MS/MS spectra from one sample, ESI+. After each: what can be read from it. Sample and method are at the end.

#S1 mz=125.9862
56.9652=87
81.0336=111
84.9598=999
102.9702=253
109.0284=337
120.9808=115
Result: Probably not a sample metabolite as such: calcium adduct ion, CaC3H4NO2+. Retention 1.7 min.

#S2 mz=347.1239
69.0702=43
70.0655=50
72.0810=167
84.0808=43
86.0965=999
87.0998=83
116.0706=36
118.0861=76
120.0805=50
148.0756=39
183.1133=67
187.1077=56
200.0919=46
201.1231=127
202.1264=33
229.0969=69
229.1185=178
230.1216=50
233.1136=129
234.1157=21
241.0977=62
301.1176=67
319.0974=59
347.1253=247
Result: Tentative composition C17H19N2O6+. A better scan would help confirm this. Retention 1.6 min.
Peaks: 69.0702 C5H9+; 70.0655 C4H8N+; 72.0810 C4H10N+; 84.0808 C5H10N+; 86.0965 C5H12N+; 118.0861 C5H12NO2+; 120.0805 C8H10N+; 183.1133 C9H15N2O2+; 200.0919 C9H14NO4+; 229.0969 C13H13N2O2+; 241.0977 C14H13N2O2+; 301.1176 C16H17N2O4+ (loss of CH2O2); 347.1253 C17H19N2O6+ (precursor)

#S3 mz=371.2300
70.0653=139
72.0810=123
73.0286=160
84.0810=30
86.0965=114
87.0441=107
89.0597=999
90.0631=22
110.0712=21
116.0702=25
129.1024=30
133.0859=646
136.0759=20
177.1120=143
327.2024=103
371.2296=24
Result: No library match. Formula: undetermined. Low-mass fragments fit 133.0859 C6H13O3+, 89.0597 C4H9O2+, 87.0441 C4H7O2+, 86.0965 C5H12N+, 73.0286 C3H5O2+, 72.0810 C4H10N+, 70.0653 C4H8N+. Often a marker: 133.0859 (polyethylene glycol unit), 89.0597 (polyethylene glycol unit); isomers are possible. Retention 1.7 min.

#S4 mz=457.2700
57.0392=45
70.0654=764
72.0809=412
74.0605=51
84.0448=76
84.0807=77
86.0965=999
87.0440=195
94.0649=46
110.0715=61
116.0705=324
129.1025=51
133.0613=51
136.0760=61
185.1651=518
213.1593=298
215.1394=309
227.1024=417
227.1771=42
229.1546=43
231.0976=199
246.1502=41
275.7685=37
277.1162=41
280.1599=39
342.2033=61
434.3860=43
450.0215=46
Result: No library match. Ranked ion formulas (unconfirmed): C26H37N2O5+ 0.38. Low-mass fragments fit 136.0760 C8H10NO+, 129.1025 C6H13N2O+, 116.0705 C5H10NO2+, 87.0440 C4H7O2+, 86.0965 C5H12N+, 84.0807 C5H10N+, 84.0448 C4H6NO+, 74.0605 C3H8NO+, 72.0809 C4H10N+, 70.0654 C4H8N+. Often a marker: 86.0965 (leucine or isoleucine immonium), 70.0654 (proline immonium); isomers are possible. Retention 1.7 min.

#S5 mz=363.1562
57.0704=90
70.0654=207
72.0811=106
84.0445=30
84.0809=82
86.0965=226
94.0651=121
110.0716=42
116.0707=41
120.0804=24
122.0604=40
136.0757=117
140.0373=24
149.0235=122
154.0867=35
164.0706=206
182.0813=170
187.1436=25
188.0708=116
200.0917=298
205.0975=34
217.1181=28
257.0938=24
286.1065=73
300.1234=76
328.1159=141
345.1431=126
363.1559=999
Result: The ion at 182.0813 would be the monomer if this is a proton-bound dimer. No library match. Ranked ion formulas (unconfirmed): C18H23N2O6+ 0.38. Low-mass fragments fit 154.0867 C8H12NO2+, 136.0757 C8H10NO+, 122.0604 C7H8NO+, 120.0804 C8H10N+, 116.0707 C5H10NO2+, 94.0651 C6H8N+, 86.0965 C5H12N+, 84.0809 C5H10N+, 84.0445 C4H6NO+, 72.0811 C4H10N+, 70.0654 C4H8N+, 57.0704 C4H9+. Often a marker: 136.0757 (tyrosine immonium), 86.0965 (leucine or isoleucine immonium), 84.0809 (lysine or pipecolate immonium); isomers are possible. Retention 1.6 min.

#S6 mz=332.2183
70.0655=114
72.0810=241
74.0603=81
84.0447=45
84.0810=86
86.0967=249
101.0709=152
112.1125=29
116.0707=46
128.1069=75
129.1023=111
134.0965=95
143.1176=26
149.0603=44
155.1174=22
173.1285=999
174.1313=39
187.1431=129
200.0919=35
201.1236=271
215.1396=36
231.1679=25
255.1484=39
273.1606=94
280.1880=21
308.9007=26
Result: Ion C15H30N3O5+, likely [M+H]+ of C15H29N3O5; structure open. Retention 1.6 min.
Peaks: 70.0655 C4H8N+; 72.0810 C4H10N+; 74.0603 C3H8NO+; 84.0447 C4H6NO+; 84.0810 C5H10N+; 86.0967 C5H12N+; 101.0709 C4H9N2O+; 116.0707 C5H10NO2+; 128.1069 C7H14NO+; 129.1023 C6H13N2O+; 134.0965 C9H12N+; 149.0603 C9H9O2+; 173.1285 C8H17N2O2+; 187.1431 C9H19N2O2+; 201.1236 C9H17N2O3+
Possible structures for C15H29N3O5 [M+H]+ (probability): Thr-Val-Leu, CC(C)CC(NC(=O)C(NC(=O)C(N)C(C)O)C(C)C)C(=O)O (20%); Thr-Val-Ile, CCC(C)C(NC(=O)C(NC(=O)C(N)C(C)O)C(C)C)C(=O)O (14%); something else (66%)

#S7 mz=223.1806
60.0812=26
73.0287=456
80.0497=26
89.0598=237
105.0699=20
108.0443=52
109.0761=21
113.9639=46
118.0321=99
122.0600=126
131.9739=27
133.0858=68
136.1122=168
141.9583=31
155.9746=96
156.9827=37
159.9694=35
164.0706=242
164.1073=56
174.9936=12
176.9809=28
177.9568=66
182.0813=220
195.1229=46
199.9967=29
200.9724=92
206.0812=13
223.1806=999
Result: Tentative composition C13H23N2O+. This spectrum alone may not be enough to confirm it. Retention 1.7 min.

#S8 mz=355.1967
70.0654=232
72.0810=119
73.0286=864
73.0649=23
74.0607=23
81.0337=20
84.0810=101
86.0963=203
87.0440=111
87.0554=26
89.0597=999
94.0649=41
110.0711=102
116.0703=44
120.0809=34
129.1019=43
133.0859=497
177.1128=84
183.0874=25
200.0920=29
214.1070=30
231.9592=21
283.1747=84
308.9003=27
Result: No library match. Ranked ion formulas (unconfirmed): C16H27N4O5+ 0.25. Low-mass fragments fit 133.0859 C6H13O3+, 110.0711 C5H8N3+, 89.0597 C4H9O2+, 87.0440 C4H7O2+, 86.0963 C5H12N+, 84.0810 C5H10N+, 73.0286 C3H5O2+, 72.0810 C4H10N+, 70.0654 C4H8N+. Often a marker: 133.0859 (polyethylene glycol unit), 89.0597 (polyethylene glycol unit), 86.0963 (leucine or isoleucine immonium); isomers are possible. Retention 1.7 min.

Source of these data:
Source given for the study: environmental samples
Acquired on: Q Exactive
Preparation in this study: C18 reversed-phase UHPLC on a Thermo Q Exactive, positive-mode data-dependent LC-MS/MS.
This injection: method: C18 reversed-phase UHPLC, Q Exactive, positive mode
Data set: EMP 500 Metabolomics
